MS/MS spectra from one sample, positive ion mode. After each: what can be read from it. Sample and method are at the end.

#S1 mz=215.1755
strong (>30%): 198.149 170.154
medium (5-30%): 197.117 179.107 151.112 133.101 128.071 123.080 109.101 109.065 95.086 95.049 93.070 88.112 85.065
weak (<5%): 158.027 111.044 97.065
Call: Tentatively N'-pentylhexanediamide, CCCCCNC(=O)CCCCC(N)=O or a related isomer (C11H22N2O2, [M+H]+). Observed at 290 s.
Assigned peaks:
  198.149 C11H20NO2+ loss of NH3
  170.154 C10H20NO+ loss of CH3NO
  151.112 C10H15O+ loss of CH8N2O
  133.101 C10H13+ loss of CH10N2O2
  128.071 C6H10NO2+ loss of C5H13N
  123.080 C8H11O+ loss of C3H12N2O
  111.044 C6H7O2+
  109.101 C8H13+
  109.065 C7H9O+
  97.065 C6H9O+
  95.086 C7H11+
  95.049 C6H7O+
  93.070 C7H9+
  88.112 C5H14N+
  85.065 C5H9O+
Chance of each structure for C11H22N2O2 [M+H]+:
  N'-pentylhexanediamide, CCCCCNC(=O)CCCCC(N)=O 0.22
  N'-(3-methylbutyl)hexanediamide, CC(C)CCNC(=O)CCCCC(N)=O 0.03
  not listed 0.75

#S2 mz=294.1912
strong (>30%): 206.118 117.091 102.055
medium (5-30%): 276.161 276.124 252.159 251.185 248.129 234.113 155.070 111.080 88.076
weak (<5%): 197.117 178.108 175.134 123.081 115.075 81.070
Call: Ion formula probably C13H28NO6+. The call may need more than this one scan. Observed at 296 s.
Assigned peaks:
  251.185 C12H27O5+ loss of HNCO
  206.118 C12H16NO2+ loss of CH12O4
  197.117 C11H17O3+ loss of C2H11NO3
  175.134 C9H19O3+
  155.070 C8H11O3+
  123.081 C8H11O+
  117.091 C6H13O2+
  115.075 C6H11O2+
  111.080 C7H11O+
  81.070 C6H9+

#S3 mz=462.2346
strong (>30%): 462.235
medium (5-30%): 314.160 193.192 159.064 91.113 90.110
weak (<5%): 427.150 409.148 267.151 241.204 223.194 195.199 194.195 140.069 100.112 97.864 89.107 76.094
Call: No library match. Formula: undetermined. Small ions: 100.112 C6H14N+. Observed at 296 s.

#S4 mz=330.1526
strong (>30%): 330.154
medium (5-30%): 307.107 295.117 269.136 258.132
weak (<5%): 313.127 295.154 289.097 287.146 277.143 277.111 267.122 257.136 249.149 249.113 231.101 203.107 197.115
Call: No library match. Formula: undetermined. Losses from the precursor: NH3 to 313.127. Observed at 298 s.

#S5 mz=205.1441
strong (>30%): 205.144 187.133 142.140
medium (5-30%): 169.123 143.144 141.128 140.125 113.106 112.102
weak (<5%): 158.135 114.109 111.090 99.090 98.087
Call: C10H21O4+; most likely C10H20O4 as [M+H]+. No structure assigned. Observed at 299 s.
Assigned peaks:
  205.144 C10H21O4+ precursor
  187.133 C10H19O3+ loss of H2O
  169.123 C10H17O2+ loss of 2 H2O

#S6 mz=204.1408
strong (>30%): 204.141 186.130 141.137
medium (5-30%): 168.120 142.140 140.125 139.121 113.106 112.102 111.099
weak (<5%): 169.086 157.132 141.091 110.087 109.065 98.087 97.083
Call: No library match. Formula: undetermined. Losses from the precursor: H2O to 186.130, 2 H2O to 168.120, CH2O2 + H2O to 140.125. Observed at 299 s.

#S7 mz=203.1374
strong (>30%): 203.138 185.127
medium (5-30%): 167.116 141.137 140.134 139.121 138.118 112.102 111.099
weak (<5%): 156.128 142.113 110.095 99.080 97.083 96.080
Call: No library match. Formula: undetermined. Losses from the precursor: H2O to 185.127, 2 H2O to 167.116, CH2O2 + H2O to 139.121. Observed at 300 s.

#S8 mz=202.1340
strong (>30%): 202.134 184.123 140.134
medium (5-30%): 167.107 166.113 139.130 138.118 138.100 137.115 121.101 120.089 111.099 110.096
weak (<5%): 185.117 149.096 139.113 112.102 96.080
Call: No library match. Formula: undetermined. Losses from the precursor: H2O to 184.123, 2 H2O to 166.113, CH2O2 + H2O to 138.118. Small ions: 121.101 C9H13+. Observed at 300 s.

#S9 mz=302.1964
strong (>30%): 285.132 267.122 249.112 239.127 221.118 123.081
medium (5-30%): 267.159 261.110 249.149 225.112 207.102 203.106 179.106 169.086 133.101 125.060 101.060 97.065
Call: C15H28NO5+; most likely C15H24O5 as [M+NH4]+. No structure assigned. A better scan would help confirm this. Observed at 304 s.
Assigned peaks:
  267.159 C15H23O4+ loss of H2O + NH3
  249.149 C15H21O3+ loss of 2 H2O + NH3
  239.127 C13H19O4+ loss of C2H9NO
  225.112 C12H17O4+ loss of C3H11NO
  221.118 C13H17O3+ loss of C2H11NO2
  207.102 C12H15O3+ loss of C3H13NO2
  203.106 C13H15O2+ loss of C2H13NO3
  169.086 C9H13O3+
  133.101 C10H13+
  125.060 C7H9O2+
  123.081 C8H11O+
  101.060 C5H9O2+
  97.065 C6H9O+

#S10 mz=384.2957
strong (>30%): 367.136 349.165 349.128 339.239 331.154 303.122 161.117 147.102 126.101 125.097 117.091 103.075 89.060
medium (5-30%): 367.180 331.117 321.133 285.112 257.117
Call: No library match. Formula: undetermined. Losses from the precursor: C2H7N to 339.239. Small ions: 161.117 C8H17O3+, 147.102 C7H15O3+, 117.091 C6H13O2+, 103.075 C5H11O2+, 89.060 C4H9O2+. Commonly read as 89.060 (polyethylene glycol unit), though other structures fit. Observed at 304 s.

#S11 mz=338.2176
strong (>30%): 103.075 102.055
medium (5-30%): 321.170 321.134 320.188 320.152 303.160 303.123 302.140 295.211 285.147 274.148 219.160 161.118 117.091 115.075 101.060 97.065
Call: Ion formula probably C15H32NO7+. Observed at 306 s.
Assigned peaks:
  295.211 C14H31O6+ loss of HNCO
  219.160 C11H23O4+
  161.118 C8H17O3+
  117.091 C6H13O2+
  115.075 C6H11O2+
  103.075 C5H11O2+
  102.055 C4H8NO2+
  101.060 C5H9O2+
  97.065 C6H9O+

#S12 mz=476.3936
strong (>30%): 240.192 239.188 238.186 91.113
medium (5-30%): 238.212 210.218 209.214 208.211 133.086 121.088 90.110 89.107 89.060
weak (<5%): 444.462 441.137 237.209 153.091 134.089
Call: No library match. Formula: undetermined. Small ions: 133.086 C6H13O3+, 89.060 C4H9O2+. Observed at 306 s.

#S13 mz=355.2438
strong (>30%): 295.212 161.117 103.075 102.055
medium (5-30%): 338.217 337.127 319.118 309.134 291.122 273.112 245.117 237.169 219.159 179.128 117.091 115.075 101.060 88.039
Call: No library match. Ranked ion formulas (unconfirmed): C15H35N2O7+ 0.32. Small ions: 161.117 C8H17O3+, 117.091 C6H13O2+, 115.075 C6H11O2+, 103.075 C5H11O2+, 102.055 C4H8NO2+, 101.060 C5H9O2+, 88.039 C3H6NO2+. Observed at 308 s.

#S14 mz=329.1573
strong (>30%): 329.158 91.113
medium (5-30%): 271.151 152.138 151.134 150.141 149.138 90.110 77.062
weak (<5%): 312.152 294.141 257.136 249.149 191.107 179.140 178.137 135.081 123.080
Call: Ion formula probably C14H26NaO7+. This ion alone may not settle the call. Observed at 308 s.

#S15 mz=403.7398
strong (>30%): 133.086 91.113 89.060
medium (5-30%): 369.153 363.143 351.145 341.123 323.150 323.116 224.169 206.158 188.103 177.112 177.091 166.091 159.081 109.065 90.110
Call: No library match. Formula: undetermined. Small ions: 133.086 C6H13O3+, 109.065 C7H9O+, 89.060 C4H9O2+. Commonly read as 133.086 (polyethylene glycol unit), 89.060 (polyethylene glycol unit), though other structures fit. Observed at 309 s.

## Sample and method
Source given for the study: environmental samples
Mass spectrometer: Q Exactive
Preparation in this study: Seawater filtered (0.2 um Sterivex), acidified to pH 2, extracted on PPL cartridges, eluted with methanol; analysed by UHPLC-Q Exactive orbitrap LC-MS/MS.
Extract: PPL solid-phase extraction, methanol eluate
Setting: dark incubation experiment
Time: initial
Material: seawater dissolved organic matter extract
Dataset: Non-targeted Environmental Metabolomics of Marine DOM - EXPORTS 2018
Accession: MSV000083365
